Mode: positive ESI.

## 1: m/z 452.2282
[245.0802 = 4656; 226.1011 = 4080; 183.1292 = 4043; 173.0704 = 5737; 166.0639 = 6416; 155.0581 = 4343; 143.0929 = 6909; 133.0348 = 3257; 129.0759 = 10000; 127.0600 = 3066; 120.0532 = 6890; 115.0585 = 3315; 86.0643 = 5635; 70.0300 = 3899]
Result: By mass alone: 143.0929 C5H11N4O+. Eluted at 2.5 min.

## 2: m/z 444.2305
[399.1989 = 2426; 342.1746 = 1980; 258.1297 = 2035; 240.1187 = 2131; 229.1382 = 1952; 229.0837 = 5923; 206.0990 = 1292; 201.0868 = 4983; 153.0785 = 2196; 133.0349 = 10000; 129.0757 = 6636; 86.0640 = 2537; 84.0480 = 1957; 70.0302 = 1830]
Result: No confident match or formula. Eluted at 2.6 min.

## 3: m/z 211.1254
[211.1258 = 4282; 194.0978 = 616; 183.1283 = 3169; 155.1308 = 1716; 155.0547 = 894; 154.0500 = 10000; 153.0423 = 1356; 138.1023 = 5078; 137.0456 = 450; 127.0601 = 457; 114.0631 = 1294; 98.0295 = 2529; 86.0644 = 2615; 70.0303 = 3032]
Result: Not annotated. Eluted at 2.6 min.

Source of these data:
Organism or sample type: Staphylococcus sp.
MS platform: impact HD
Sample: medium: TSB; material: culture extract of skin isolate; setting: human skin isolate; extract: SPE HLB, 100% MeOH elution
Title: Human Skin Microbiome Isolates
